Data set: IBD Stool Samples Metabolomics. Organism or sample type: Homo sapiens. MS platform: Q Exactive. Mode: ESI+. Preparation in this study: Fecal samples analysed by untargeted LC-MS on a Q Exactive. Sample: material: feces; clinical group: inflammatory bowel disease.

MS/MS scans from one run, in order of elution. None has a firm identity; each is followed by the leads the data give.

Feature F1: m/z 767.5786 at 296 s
[81.070/0.08 <C6H9+>; 93.070/0.03; 95.086/0.08 <C7H11+>; 107.086/0.05 <C8H11+>; 109.101/0.06 <C8H13+>; 119.086/0.03; 121.101/0.06 <C9H13+>; 133.101/0.04; 135.117/0.09 <C10H15+>; 147.117/0.05 <C11H15+>; 149.133/0.08 <C11H17+>; 161.133/0.07 <C12H17+>; 163.148/0.04 <C12H19+>; 175.148/0.09 <C13H19+>; 181.122/0.04 <C11H17O2+>; 189.164/0.05 <C14H21+>; 195.138/0.08 <C12H19O2+>; 201.164/0.03; 203.180/0.03; 215.180/0.11 <C16H23+>; 221.154/0.07 <C14H21O2+>; 229.195/0.05 <C17H25+>; 243.211/0.05 <C18H27+>; 247.169/0.07 <C16H23O2+>; 275.201/0.04 <C18H27O2+>; 321.258/0.07 <C24H33+>; 339.268/0.14 <C24H35O+>; 357.279/1.00 <C24H37O2+>; 358.282/0.24]
-> Tentatively CC(CCC(=O)OC1CCC2(C)C(CCC3C2CC(O)C2(C)C(C(C)CCC(=O)O)CCC32)C1)C1CCC2C3CCC4CC(O)CCC4(C)C3CC(O)C12C or a related isomer (C48H78O7, [M+H]+).

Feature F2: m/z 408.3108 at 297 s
[81.070/0.04 <C6H9+>; 93.070/0.04; 95.086/0.05 <C7H11+>; 107.086/0.06 <C8H11+>; 109.101/0.04 <C8H13+>; 119.086/0.04; 121.101/0.06 <C9H13+>; 133.102/0.05 <C10H13+>; 135.117/0.06 <C10H15+>; 145.101/0.04 <C11H13+>; 147.117/0.06 <C11H15+>; 159.117/0.06 <C12H15+>; 161.133/0.05 <C12H17+>; 173.133/0.03; 175.148/0.04; 199.149/0.04; 211.148/0.04 <C16H19+>; 213.164/0.10 <C16H21+>; 215.180/0.04; 221.154/0.03; 227.180/0.05; 229.159/0.04; 241.159/0.04; 247.169/0.04 <C16H23O2+>; 261.185/0.03; 285.221/0.04; 319.242/0.11 <C24H31+ loss of H11NO4>; 320.245/0.03; 337.253/0.46 <C24H33O+ loss of H9NO3>; 338.256/0.14; 355.263/1.00 <C24H35O2+ loss of 2 H2O + NH3>; 356.267/0.29; 357.279/0.21; 373.274/0.34 <C24H37O3+ loss of H2O + NH3>; 374.277/0.10; 408.311/0.07 <C24H42NO4+ precursor>]
-> Tentatively 7alpha-hydroxy-3-oxo-5beta-cholan-24-oate, CC(CCC(=O)O)C1CCC2C3C(O)CC4CC(=O)CCC4(C)C3CCC12C or a related isomer (C24H38O4, [M+NH4]+).
Ranked candidates for C24H38O4 [M+NH4]+: 7alpha-hydroxy-3-oxo-5beta-cholan-24-oate, CC(CCC(=O)O)C1CCC2C3C(O)CC4CC(=O)CCC4(C)C3CCC12C 0.42; 12alpha-hydroxy-3-oxo-5beta-cholan-24-oate, CC(CCC(=O)O)C1CCC2C3CCC4CC(=O)CCC4(C)C3CC(O)C12C 0.24; 3beta-Hydroxy-11-oxo-5beta-cholan-24-oic Acid, CC(CCC(=O)O)C1CCC2C3CCC4CC(O)CCC4(C)C3C(=O)CC12C 0.06; CC(CCC(=O)O)C1CCC2C3CC(=O)C4CC(O)CCC4(C)C3CCC12C 0.05; not listed 0.23

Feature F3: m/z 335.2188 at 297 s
[69.070/0.03 <C5H9+>; 79.055/0.01 <C6H7+>; 81.070/0.02 <C6H9+>; 83.086/0.02 <C6H11+>; 91.889/0.02; 91.891/0.02; 93.070/0.02 <C7H9+>; 95.086/0.05 <C7H11+>; 97.065/0.05 <C6H9O+>; 97.101/0.02 <C7H13+>; 101.060/0.02 <C5H9O2+>; 107.086/0.02 <C8H11+>; 109.101/0.02 <C8H13+>; 115.076/0.02 <C6H11O2+>; 119.086/0.01 <C9H11+>; 121.102/0.02 <C9H13+>; 123.081/0.02 <C8H11O+>; 135.117/0.02 <C10H15+>; 137.096/0.02 <C9H13O+>; 145.101/0.02 <C11H13+>; 147.117/0.03 <C11H15+>; 159.117/0.02 <C12H15+>; 161.132/0.01 <C12H17+>; 171.846/0.01; 174.847/0.01; 185.133/0.02; 195.098/0.02; 197.030/0.01; 199.149/0.01 <C15H19+>; 211.148/0.03 <C16H19+>; 213.164/0.03 <C16H21+>; 227.179/0.02 <C17H23+>; 267.211/0.02; 281.248/0.02; 319.243/0.07; 335.220/1.00 <C18H32NaO4+ precursor>]
-> Ion formula probably C18H32NaO4+. A better scan would help confirm this.

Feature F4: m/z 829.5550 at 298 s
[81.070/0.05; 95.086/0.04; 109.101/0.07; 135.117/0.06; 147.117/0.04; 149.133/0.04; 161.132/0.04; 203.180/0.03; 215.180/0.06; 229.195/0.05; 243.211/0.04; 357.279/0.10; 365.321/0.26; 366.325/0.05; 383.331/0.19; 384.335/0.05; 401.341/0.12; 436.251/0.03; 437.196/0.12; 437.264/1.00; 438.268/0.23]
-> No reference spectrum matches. Formula: undetermined. Small ions: 135.117 C10H15+, 109.101 C8H13+.

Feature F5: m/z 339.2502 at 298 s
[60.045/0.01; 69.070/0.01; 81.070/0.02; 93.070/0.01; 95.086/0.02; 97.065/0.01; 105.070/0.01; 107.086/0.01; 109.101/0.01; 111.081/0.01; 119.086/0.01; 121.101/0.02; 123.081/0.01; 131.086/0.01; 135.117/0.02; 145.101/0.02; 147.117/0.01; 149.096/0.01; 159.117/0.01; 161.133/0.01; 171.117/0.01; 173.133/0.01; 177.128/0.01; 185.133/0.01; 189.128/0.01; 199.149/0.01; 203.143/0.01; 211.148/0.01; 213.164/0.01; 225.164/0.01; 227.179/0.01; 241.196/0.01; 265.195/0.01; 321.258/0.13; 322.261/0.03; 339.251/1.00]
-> Ion formula probably C18H36NaO4+. A better scan would help confirm this.

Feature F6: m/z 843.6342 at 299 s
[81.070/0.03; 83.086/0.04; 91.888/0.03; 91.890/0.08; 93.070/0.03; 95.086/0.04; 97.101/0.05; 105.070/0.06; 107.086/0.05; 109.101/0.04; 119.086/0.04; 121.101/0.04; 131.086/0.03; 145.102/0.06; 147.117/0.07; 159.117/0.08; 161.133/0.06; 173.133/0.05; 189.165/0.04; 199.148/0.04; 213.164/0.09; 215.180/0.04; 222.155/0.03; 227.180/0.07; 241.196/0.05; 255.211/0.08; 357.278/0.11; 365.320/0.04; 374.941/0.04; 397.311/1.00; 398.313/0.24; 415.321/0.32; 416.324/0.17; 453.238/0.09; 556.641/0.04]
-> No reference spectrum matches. Formula: undetermined. Small ions: 161.133 C12H17+, 159.117 C12H15+, 147.117 C11H15+, 145.102 C11H13+, 105.070 C8H9+, 97.101 C7H13+.

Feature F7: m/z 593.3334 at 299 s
[124.076/0.12 <C7H10NO+>; 180.102/1.00 <C10H14NO2+>; 181.105/0.12; 303.170/0.48 <C17H23N2O3+>; 304.174/0.09; 343.165/0.04 <C19H23N2O4+>; 344.172/0.04]
-> Tentatively Urobilinogen, CCC1=C(C)C(Cc2[nH]c(Cc3[nH]c(CC4NC(=O)C(C)=C4CC)c(C)c3CCC(=O)O)c(CCC(=O)O)c2C)NC1=O (C33H44N4O6, [M+H]+).
Ranked candidates for C33H44N4O6 [M+H]+: Urobilinogen, CCC1=C(C)C(Cc2[nH]c(Cc3[nH]c(CC4NC(=O)C(C)=C4CC)c(C)c3CCC(=O)O)c(CCC(=O)O)c2C)NC1=O 0.65; CCC1=C(C)C(Cc2[nH]c(Cc3[nH]c(CC4NC(=O)C(CC)=C4C)c(C)c3CCC(=O)O)c(CCC(=O)O)c2C)NC1=O 0.06; not listed 0.29

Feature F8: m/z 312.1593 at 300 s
[69.070/0.15 <C5H9+>; 84.081/0.07 <C5H10N+ tetrahydropyridinium (piperidine type)>; 86.097/0.09 <C5H12N+ (piece *N1CCCCC1)>; 112.076/0.53 <C6H10NO+ (piece *C(=O)N1CCCCC1)>; 113.079/0.04; 131.050/0.07 <C9H7O+>; 141.070/0.16 <C11H9+>; 161.060/0.06 <C10H9O2+>; 164.107/0.04; 169.065/0.44 <C12H9O+>; 170.068/0.05; 187.076/0.04; 197.060/0.16 <C13H9O2+>; 198.064/0.03; 199.076/0.18 <C13H11O2+ (piece *C=CC=CC=Cc1ccc2c(c1)OCO2)>; 200.079/0.03; 227.070/1.00 <C14H11O3+ (piece *C(=O)C=CC=CC=Cc1ccc2c(c1)OCO2)>; 228.074/0.16; 295.227/0.05; 312.159/0.22 <C19H22NO3+ precursor>]
-> Likely Piperettine, O=C(C=CC=CC=Cc1ccc2c(c1)OCO2)N1CCCCC1 (C19H21NO3, [M+H]+). Likely class: Benzodioxoles.
Ranked candidates for C19H21NO3 [M+H]+: Piperettine, O=C(C=CC=CC=Cc1ccc2c(c1)OCO2)N1CCCCC1 0.72; not listed 0.28

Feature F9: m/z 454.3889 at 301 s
[81.070/0.25 <C6H9+>; 83.086/0.05 <C6H11+>; 93.070/0.08 <C7H9+>; 95.086/0.21 <C7H11+>; 105.070/0.07 <C8H9+>; 107.086/0.12 <C8H11+>; 109.101/0.27 <C8H13+>; 119.086/0.09 <C9H11+>; 121.101/0.13 <C9H13+>; 123.117/0.09 <C9H15+>; 133.102/0.07 <C10H13+>; 135.117/0.14 <C10H15+>; 145.101/0.07 <C11H13+>; 147.117/0.11 <C11H15+>; 149.133/0.14 <C11H17+>; 159.117/0.08 <C12H15+>; 161.133/0.14 <C12H17+>; 163.148/0.09 <C12H19+>; 175.149/0.09 <C13H19+>; 189.164/0.08 <C14H21+>; 201.164/0.09 <C15H21+>; 203.180/0.10 <C15H23+>; 215.180/0.12 <C16H23+>; 229.195/0.09 <C17H25+>; 243.210/0.09 <C18H27+>; 255.211/0.14; 257.227/0.09; 283.243/0.05; 365.320/0.44 <C27H41+ loss of H11NO4>; 366.324/0.13; 383.331/1.00 <C27H43O+ loss of H9NO3>; 384.334/0.30; 401.342/0.44 <C27H45O2+ loss of 2 H2O + NH3>; 402.345/0.13; 413.267/0.08; 415.282/0.06]
-> Likely 5beta-cholestane-3alpha,7alpha,12alpha,26-tetrol, CC(CO)CCCC(C)C1CCC2C3C(O)CC4CC(O)CCC4(C)C3CC(O)C12C or a close isomer (C27H48O4, [M+NH4]+).
Ranked candidates for C27H48O4 [M+NH4]+: Cholestane-3,7,12,25-tetrol, CC(CCCC(C)(C)O)C1CCC2C3C(O)CC4CC(O)CCC4(C)C3CC(O)C12C 0.11; 5beta-cholestane-3alpha,7alpha,12alpha,26-tetrol, CC(CO)CCCC(C)C1CCC2C3C(O)CC4CC(O)CCC4(C)C3CC(O)C12C 0.08; 5beta-cholestane-3alpha,7alpha,12alpha,24-tetrol, CC(C)C(O)CCC(C)C1CCC2C3C(O)CC4CC(O)CCC4(C)C3CC(O)C12C 0.05; 5beta-Cholestane-3alpha,7alpha,12alpha,23-tetrol, CC(C)CC(O)CC(C)C1CCC2C3C(O)CC4CC(O)CCC4(C)C3CC(O)C12C 0.03; not listed 0.73

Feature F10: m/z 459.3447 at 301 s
[51.038/0.05; 67.055/0.03; 69.034/0.04 <C4H5O+>; 81.070/0.03; 95.086/0.06 <C7H11+>; 107.086/0.09 <C8H11+>; 109.101/0.04 <C8H13+>; 119.086/0.79 <C9H11+>; 120.089/0.05; 135.081/0.24 <C9H11O+>; 145.101/0.03; 149.096/0.06 <C10H13O+>; 165.092/0.13 <C10H13O2+>; 189.128/0.03; 345.263/0.02; 351.101/0.03; 459.345/1.00 <C27H48NaO4+ precursor>]
-> Likely 5beta-cholestane-3alpha,7alpha,12alpha,26-tetrol, CC(CO)CCCC(C)C1CCC2C3C(O)CC4CC(O)CCC4(C)C3CC(O)C12C or a close isomer (C27H48O4, [M+Na]+). This ion alone may not settle the call.

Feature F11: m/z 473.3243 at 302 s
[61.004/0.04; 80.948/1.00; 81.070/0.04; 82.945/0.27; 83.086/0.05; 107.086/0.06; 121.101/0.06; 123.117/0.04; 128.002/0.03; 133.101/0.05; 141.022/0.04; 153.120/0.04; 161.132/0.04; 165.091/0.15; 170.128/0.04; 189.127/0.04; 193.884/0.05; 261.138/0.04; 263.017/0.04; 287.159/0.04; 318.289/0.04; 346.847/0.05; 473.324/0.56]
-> Ion formula C27H46NaO5+; adduct and structure open. This ion alone may not settle the call. Some main peaks are unassigned, so the spectrum may be mixed.

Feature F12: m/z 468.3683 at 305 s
[81.070/0.05 <C6H9+>; 89.060/0.03; 91.889/0.05; 93.070/0.04; 95.086/0.04; 97.101/0.08 <C7H13+>; 107.086/0.05 <C8H11+>; 109.101/0.08 <C8H13+>; 119.086/0.05 <C9H11+>; 121.101/0.04; 133.101/0.06 <C10H13+>; 135.117/0.04; 145.102/0.12 <C11H13+>; 147.117/0.06 <C11H15+>; 159.117/0.11 <C12H15+>; 167.980/0.04; 171.117/0.04 <C13H15+>; 173.133/0.05 <C13H17+>; 189.164/0.05 <C14H21+>; 199.149/0.06 <C15H19+>; 201.165/0.03; 213.164/0.09 <C16H21+>; 227.179/0.06 <C17H23+>; 241.196/0.04; 253.195/0.04 <C19H25+>; 255.211/0.06 <C19H27+>; 287.201/0.03; 379.300/0.04; 397.310/1.00 <C27H41O2+ loss of H9NO3>; 398.314/0.33; 414.307/0.04; 415.322/0.30 <C27H43O3+ loss of 2 H2O + NH3>; 416.325/0.10]
-> Likely trihydroxycholestanoic acid, CC(CCCC(C)C1CCC2C3C(O)CC4CC(O)CCC4(C)C3CC(O)C12C)C(=O)O (C27H46O5, [M+NH4]+).
Ranked candidates for C27H46O5 [M+NH4]+: trihydroxycholestanoic acid, CC(CCCC(C)C1CCC2C3C(O)CC4CC(O)CCC4(C)C3CC(O)C12C)C(=O)O 0.76; CC(CCCC(C)C1CC(O)C2C3C(O)CC4CC(O)CCC4(C)C3CCC12C)C(=O)O 0.03; not listed 0.21

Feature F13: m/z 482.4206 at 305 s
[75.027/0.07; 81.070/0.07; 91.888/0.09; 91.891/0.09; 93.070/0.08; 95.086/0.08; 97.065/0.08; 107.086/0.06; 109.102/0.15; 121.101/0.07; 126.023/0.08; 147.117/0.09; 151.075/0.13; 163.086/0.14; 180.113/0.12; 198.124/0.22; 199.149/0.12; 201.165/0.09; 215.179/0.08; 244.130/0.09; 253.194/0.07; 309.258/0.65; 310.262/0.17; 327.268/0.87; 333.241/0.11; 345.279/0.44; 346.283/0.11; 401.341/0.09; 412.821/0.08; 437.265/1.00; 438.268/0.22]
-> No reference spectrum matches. Formula: undetermined. Small ions: 147.117 C11H15+, 121.101 C9H13+, 109.102 C8H13+, 107.086 C8H11+, 97.065 C6H9O+, 95.086 C7H11+, 93.070 C7H9+, 81.070 C6H9+.

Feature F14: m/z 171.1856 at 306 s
[55.055/0.04; 67.055/0.04; 72.045/0.16; 72.081/0.10 <C4H10N+ loss of C6H13N>; 83.086/0.07 <C6H11+ loss of C4H12N2>; 86.097/0.08 <C5H12N+ loss of C5H11N>; 88.953/0.13; 89.071/0.19; 91.888/0.05; 91.891/0.03; 95.086/0.04; 100.112/0.96 <C6H14N+ loss of C4H9N>; 101.116/0.06; 106.963/0.05; 109.101/0.09; 111.081/0.07; 113.108/0.28 <C6H13N2+ loss of C4H10>; 125.097/0.04; 126.091/0.03; 128.144/0.06 <C8H18N+ loss of C2H5N>; 132.004/0.03; 142.147/1.00; 143.150/0.07; 148.977/0.03; 150.015/0.06; 153.092/0.04; 171.186/0.26 <C10H23N2+ precursor>]
-> Ion C10H23N2+, likely [M+H]+ of C10H22N2; structure open.
Ranked candidates for C10H22N2 [M+H]+: N,N,N',N'-tetraethylethene-1,2-diamine, CCN(C=CN(CC)CC)CC 0.17; not listed 0.83

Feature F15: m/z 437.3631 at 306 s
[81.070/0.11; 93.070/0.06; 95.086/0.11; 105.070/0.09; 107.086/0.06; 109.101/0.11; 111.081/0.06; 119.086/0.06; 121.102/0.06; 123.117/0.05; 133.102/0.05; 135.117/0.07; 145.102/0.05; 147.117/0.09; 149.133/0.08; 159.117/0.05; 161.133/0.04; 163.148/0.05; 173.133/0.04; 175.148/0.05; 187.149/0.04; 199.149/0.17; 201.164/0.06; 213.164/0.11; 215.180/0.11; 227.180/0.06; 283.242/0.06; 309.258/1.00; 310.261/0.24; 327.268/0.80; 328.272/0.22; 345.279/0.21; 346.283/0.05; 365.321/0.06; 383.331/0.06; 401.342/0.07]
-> Ion C27H49O4+, likely [M+H]+ of C27H48O4; structure open. Some main peaks are unassigned, so the spectrum may be mixed.

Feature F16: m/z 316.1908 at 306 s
[55.055/0.04 <C4H7+>; 57.070/0.06 <C4H9+>; 60.045/0.36 <C2H6NO+>; 67.055/0.06 <C5H7+>; 69.070/0.18 <C5H9+>; 71.086/0.07 <C5H11+>; 81.070/0.16 <C6H9+>; 83.086/0.13 <C6H11+>; 84.081/0.07 <C5H10N+ tetrahydropyridinium (piperidine type)>; 86.097/1.00 <C5H12N+ (piece *N1CCCCC1)>; 87.100/0.07; 95.086/0.17 <C7H11+>; 97.101/0.10 <C7H13+>; 109.101/0.09 <C8H13+>; 112.076/0.22 <C6H10NO+ (piece *C(=O)N1CCCCC1)>; 113.096/0.03; 121.101/0.04; 123.117/0.06 <C9H15+>; 133.101/0.04; 135.044/0.84 <C8H7O2+>; 136.048/0.08; 137.096/0.03; 149.060/0.05 <C9H9O2+ (piece *C=Cc1ccc2c(c1)OCO2)>; 159.080/0.05 <C11H11O+>; 168.138/0.06 <C10H18NO+ (piece *CCCCC(=O)N1CCCCC1)>; 183.081/0.03; 187.076/0.03; 194.155/0.13 <C12H20NO+ (piece *C=CCCCCC(=O)N1CCCCC1)>; 201.092/0.03; 213.091/0.10 <C14H13O2+>; 231.102/0.11 <C14H15O3+ (piece *C(=O)CCCCC=Cc1ccc2c(c1)OCO2)>; 268.300/0.07; 280.300/0.04; 298.311/0.33; 299.314/0.10; 316.191/0.71 <C19H26NO3+ precursor>]
-> Likely piperettine, O=C(CCCCC=Cc1ccc2c(c1)OCO2)N1CCCCC1 (C19H25NO3, [M+H]+).
Ranked candidates for C19H25NO3 [M+H]+: piperettine, O=C(CCCCC=Cc1ccc2c(c1)OCO2)N1CCCCC1 0.76; not listed 0.24
